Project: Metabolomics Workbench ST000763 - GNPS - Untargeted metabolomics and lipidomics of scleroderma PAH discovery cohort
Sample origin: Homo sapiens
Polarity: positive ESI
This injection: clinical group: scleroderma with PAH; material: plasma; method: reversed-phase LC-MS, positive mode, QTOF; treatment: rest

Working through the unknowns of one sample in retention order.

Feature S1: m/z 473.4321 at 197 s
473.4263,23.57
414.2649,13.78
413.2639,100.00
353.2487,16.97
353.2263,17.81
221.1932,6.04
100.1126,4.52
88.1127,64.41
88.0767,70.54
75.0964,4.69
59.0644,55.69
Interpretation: Low-mass fragments fit 88.1127 C5H14N+, 88.0767 C4H10NO+. Formula: undetermined. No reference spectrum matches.

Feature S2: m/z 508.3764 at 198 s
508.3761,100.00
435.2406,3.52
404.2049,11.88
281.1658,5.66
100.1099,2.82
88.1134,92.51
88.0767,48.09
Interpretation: Tentative composition C28H55KNO4+. Another ion of the same compound would help confirm this.

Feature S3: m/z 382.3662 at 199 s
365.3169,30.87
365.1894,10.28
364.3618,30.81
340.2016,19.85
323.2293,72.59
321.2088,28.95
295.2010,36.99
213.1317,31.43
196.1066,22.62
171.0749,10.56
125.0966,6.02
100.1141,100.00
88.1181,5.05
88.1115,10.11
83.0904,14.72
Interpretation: Tentative composition C24H48NO2+. A better scan would help confirm this.

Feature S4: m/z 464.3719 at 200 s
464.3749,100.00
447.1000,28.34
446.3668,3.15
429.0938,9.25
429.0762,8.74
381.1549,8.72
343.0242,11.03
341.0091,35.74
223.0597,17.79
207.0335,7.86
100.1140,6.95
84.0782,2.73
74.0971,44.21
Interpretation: Tentative composition C28H50NO4+. A better scan would help confirm this.

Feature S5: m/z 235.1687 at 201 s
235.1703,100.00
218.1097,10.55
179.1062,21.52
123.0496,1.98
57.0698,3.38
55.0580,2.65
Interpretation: [M+H]+ of C15H22O2; a weak lead is 3,5-Ditert-butyl-4-hydroxybenzaldehyde, CC(C)(C)c1cc(C=O)cc(C(C)(C)C)c1O or something close to it.
Peak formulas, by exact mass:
  m/z 235.1703 precursor
  m/z 179.1062 C11H15O2+ loss of C4H8
  m/z 57.0698 C4H9+ loss of C11H14O2
Candidates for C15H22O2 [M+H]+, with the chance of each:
  43% 3,5-Ditert-butyl-4-hydroxybenzaldehyde, CC(C)(C)c1cc(C=O)cc(C(C)(C)C)c1O
  6% 3,5-Di-tert-butylsalicylaldehyde, CC(C)(C)c1cc(C=O)c(O)c(C(C)(C)C)c1
  51% not listed

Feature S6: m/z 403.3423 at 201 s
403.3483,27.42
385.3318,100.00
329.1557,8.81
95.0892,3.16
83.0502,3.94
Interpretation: Losses from the precursor: H2O to 385.3318. Ranked ion formulas (unconfirmed): C23H47O5+ (score 0.79, explains 47%); C24H43N4O+ (score 0.19, explains 42%). Top candidate: [M+H]+ of C23H46O5. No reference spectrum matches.

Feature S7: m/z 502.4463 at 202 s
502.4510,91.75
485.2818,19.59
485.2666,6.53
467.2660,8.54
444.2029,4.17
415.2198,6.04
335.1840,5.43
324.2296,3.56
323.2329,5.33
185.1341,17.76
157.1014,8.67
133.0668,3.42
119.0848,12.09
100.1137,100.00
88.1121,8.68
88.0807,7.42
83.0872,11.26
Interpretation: Low-mass fragments fit 157.1014 C12H13+, 88.1121 C5H14N+. Formula: undetermined. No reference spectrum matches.

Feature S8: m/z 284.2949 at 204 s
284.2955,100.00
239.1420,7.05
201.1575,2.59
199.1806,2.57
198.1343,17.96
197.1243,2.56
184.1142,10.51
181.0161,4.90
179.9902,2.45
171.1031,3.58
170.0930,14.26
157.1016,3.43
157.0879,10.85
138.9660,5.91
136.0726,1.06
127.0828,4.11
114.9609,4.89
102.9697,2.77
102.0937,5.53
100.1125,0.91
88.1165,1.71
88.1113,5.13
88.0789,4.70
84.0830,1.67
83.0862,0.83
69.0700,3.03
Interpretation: Likely formula C18H37NO ([M+H]+, ion C18H38NO+).

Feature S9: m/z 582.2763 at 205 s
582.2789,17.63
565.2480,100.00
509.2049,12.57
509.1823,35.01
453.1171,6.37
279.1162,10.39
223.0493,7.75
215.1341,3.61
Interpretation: Tentative composition C29H46NO7P2+.
Peak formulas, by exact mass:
  m/z 582.2789 precursor
  m/z 565.2480 C29H43O7P2+ loss of NH3
  m/z 223.0493 C4H17O6P2+

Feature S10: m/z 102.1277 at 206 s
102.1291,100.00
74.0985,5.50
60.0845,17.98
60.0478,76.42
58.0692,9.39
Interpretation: Tentative composition C6H16N+.

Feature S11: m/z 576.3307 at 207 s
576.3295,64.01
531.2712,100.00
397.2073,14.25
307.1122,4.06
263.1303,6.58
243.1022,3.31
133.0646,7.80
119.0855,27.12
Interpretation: Losses from the precursor: C2H7N to 531.2712. Low-mass fragments fit 119.0855 C9H11+. Ranked ion formulas (unconfirmed): C28H51NO9P+ (score 0.27, explains 92%). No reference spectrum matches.

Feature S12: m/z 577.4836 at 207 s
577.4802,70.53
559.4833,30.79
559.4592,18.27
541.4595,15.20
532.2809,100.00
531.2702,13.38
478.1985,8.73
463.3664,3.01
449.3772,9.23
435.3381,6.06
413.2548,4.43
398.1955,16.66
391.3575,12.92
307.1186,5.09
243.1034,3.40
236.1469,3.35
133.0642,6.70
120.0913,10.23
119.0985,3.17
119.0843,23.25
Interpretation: Tentative composition C36H65O5+. A better scan would help confirm this.

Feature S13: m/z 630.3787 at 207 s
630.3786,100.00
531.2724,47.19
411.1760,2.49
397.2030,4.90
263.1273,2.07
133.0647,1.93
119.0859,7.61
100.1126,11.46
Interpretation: Low-mass fragments fit 119.0859 C9H11+, 100.1126 C6H14N+. Ranked ion formulas (unconfirmed): C39H52NO6+ (score 0.29, explains 93%); C32H57NO9P+ (score 0.27, explains 100%). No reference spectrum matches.

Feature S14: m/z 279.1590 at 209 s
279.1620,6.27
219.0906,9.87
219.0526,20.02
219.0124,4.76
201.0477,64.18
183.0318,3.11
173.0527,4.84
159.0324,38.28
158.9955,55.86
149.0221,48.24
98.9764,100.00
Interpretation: Probably not a sample metabolite as such: calcium adduct ion, CaC10H27N2O4+.

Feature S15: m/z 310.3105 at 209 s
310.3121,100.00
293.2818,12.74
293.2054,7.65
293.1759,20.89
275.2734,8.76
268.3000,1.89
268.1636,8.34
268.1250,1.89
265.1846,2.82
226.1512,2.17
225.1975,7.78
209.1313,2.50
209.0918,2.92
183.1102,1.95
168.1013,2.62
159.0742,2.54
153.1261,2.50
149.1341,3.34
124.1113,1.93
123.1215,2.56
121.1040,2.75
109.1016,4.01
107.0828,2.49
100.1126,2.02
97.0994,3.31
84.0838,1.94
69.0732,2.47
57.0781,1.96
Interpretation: Tentative composition C20H40NO+.

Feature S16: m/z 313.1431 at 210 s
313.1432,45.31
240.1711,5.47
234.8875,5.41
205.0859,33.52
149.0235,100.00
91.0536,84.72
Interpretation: [M+H]+ of C19H20O4; probably Benzyl butyl phthalate, CCCCOC(=O)c1ccccc1C(=O)OCc1ccccc1 or a near isomer.
Peak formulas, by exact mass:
  m/z 313.1432 precursor
  m/z 205.0859 C12H13O3+ loss of C7H8O
  m/z 149.0235 C8H5O3+ loss of C11H16O
  m/z 91.0536 C7H7+
Candidates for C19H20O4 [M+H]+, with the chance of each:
  45% Benzyl butyl phthalate, CCCCOC(=O)c1ccccc1C(=O)OCc1ccccc1
  55% not listed

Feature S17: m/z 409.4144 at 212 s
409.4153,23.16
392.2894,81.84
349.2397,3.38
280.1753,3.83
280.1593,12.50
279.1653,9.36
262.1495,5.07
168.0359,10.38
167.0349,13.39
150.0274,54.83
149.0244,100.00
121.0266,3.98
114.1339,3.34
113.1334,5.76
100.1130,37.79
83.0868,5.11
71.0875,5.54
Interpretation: Low-mass fragments fit 113.1334 C8H17+, 100.1130 C6H14N+, 83.0868 C6H11+. Formula: undetermined. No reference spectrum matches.

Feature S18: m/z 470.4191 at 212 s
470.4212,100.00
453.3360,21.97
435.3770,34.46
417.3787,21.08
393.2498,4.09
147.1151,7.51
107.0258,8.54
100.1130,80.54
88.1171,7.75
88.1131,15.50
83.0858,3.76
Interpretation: The ion is C28H56NO4+. Class: Fatty Acyls. A better scan would help confirm this.
Peak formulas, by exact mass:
  m/z 470.4212 precursor
  m/z 83.0858 C6H11+

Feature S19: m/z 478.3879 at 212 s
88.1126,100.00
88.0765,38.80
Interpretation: Ranked ion formulas (unconfirmed): C29H52NO4+ (score 0.75, explains 69%). Top candidate: [M+H]+ of C29H51NO4. If C29H52NO4+: assigned ions: 88.1126 C5H14N+, 88.0765 C4H10NO+. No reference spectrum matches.
